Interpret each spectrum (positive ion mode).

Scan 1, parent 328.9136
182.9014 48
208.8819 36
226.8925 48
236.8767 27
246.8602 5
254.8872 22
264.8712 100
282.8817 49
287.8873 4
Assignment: Likely inorganic or metal-containing ion. Elutes at 0.6 min.

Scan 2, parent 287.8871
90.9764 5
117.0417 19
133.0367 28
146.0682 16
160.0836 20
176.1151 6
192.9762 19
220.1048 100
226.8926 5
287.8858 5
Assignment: Likely inorganic or metal-containing ion. A better scan would help confirm this. Elutes at 0.6 min.

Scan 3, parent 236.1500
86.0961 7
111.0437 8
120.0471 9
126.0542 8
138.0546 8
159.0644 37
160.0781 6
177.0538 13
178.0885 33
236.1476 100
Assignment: Small ions: 86.0961 C5H12N+. Often a marker: 86.0961 (leucine or isoleucine immonium); isomers are possible. No confident formula. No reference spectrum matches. Elutes at 0.7 min.

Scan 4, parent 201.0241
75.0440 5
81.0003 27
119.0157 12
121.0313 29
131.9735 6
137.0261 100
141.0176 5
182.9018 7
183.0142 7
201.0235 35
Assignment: Best ion formula, uncertain: C5H13O4S2+. Elutes at 0.9 min.
Fragment ions: 75.0440: C3H7O2+ loss of C2H6O2S2; 81.0003: CH5O2S+ loss of C4H8O2S; 119.0157: C4H7O2S+ loss of CH6O2S; 121.0313: C4H9O2S+ loss of CH4O2S; 137.0261: C4H9O3S+ loss of CH4OS; 183.0142: C5H11O3S2+ loss of H2O; 201.0235: C5H13O4S2+ precursor

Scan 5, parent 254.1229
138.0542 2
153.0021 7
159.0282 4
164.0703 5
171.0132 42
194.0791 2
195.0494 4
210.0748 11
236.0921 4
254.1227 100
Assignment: Precursor loses C3H9N to 195.0494. No confident formula. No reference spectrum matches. Elutes at 0.9 min.

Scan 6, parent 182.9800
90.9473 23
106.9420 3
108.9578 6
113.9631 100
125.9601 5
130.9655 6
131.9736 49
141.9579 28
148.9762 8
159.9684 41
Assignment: Likely inorganic or metal-containing ion. Elutes at 2.7 min.

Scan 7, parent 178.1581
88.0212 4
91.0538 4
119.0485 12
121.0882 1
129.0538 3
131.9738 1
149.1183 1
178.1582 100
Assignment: Best ion formula, uncertain: C12H20N+. Elutes at 2.8 min.

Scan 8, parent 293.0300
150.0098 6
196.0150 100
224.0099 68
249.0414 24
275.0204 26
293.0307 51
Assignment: Precursor loses H2O to 275.0204, CO2 to 249.0414. Ranked ion formulas (unconfirmed): C13H10ClN2O4+, score 0.12. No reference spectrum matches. Elutes at 3.7 min.

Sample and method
Source given for the study: environmental samples
Mass spectrometer: Q Exactive
Extract: solid phase extraction (PPL), methanol
Material: soil dissolved organic matter
Setting: Amazon rain-forest soil
Method: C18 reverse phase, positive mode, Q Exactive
Title: Soil DOM
MassIVE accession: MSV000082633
